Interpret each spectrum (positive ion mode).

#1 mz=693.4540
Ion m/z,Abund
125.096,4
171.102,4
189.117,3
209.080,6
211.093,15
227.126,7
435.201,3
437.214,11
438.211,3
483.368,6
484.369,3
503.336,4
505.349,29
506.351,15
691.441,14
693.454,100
Tentative composition C37H66NaO10+. Eluted at 10.8 min.
Fragment ions: 125.096 = C8H13O+; 171.102 = C9H15O3+; 211.093 = C9H16NaO4+; 435.201 = C21H32NaO8+; 437.214 = C21H34NaO8+; 503.336 = C28H48NaO6+; 693.454 = C37H66NaO10+ precursor

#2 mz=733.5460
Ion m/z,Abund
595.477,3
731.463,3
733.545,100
Likely formula C38H78O11 ([M+Na]+, ion C38H78NaO11+). A better scan would help confirm this. Eluted at 11.2 min.
Fragment ions: 595.477 = C32H67O9+; 733.545 = C38H78NaO11+ precursor
Structure candidates for C38H78O11 [M+Na]+, most likely first: 0.38 CCCCCCCCCCCCCCCCCCOCCOCCOCCOCCOCCOCCOCCOCCOCCOCCO; 0.04 CCCCCCCCCCCCOCC(C)OCC(C)OCC(C)OCC(C)OCC(C)OCC(C)OCCOCCOCCOCCO; 0.03 CCCCCCCCCCCCCOCC(C)OCC(C)OCC(C)OCC(C)OCC(C)OCCOCCOCCOCCOCCO; 0.55 none of these

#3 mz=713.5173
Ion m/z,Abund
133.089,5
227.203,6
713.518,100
Likely formula C38H74O10 ([M+Na]+, ion C38H74NaO10+). Another ion of the same compound would help confirm this. Eluted at 12.0 min.
Fragment ions: 227.203 = C14H27O2+; 713.518 = C38H74NaO10+ precursor

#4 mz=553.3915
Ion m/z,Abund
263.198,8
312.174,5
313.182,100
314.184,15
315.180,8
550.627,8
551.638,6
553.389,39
Likely formula C30H58O5S ([M+Na]+, ion C30H58NaO5S+). Eluted at 12.2 min.
Structure candidates for C30H58O5S [M+Na]+, most likely first: 0.37 Didodecyl 3,3'-sulphinylbispropionate, CCCCCCCCCCCCOC(=O)CC[S+]([O-])CCC(=O)OCCCCCCCCCCCC; 0.63 none of these

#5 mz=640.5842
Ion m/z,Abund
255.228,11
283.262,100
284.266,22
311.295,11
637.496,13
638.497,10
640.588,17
Tentative composition C39H78NO5+. Eluted at 12.3 min.
Fragment ions: 283.262 = C18H35O2+; 311.295 = C20H39O2+; 640.588 = C39H78NO5+ precursor

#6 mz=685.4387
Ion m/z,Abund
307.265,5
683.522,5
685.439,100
Composition C42H63NaO4P+; not identified further. Another ion of the same compound would help confirm this. Eluted at 13.4 min.

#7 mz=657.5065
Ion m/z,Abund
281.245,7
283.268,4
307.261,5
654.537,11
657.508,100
Tentative composition C39H70NaO6+. Eluted at 13.4 min.

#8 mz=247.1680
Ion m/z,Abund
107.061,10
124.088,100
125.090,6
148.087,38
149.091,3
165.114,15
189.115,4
Tentative composition C12H19N6+. Eluted at 14.2 min.
Fragment ions: 107.061 = C6H7N2+; 124.088 = C6H10N3+; 148.087 = C8H10N3+ loss of C4H9N3; 165.114 = C8H13N4+ loss of C4H6N2

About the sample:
Study organism: Homo sapiens
Acquired on: maXis
Preparation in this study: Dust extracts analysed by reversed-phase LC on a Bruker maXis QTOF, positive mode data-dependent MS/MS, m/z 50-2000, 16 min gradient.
Material: child mattress dust
Health: no asthma
Project: Mattress Dust
Keywords: asthma
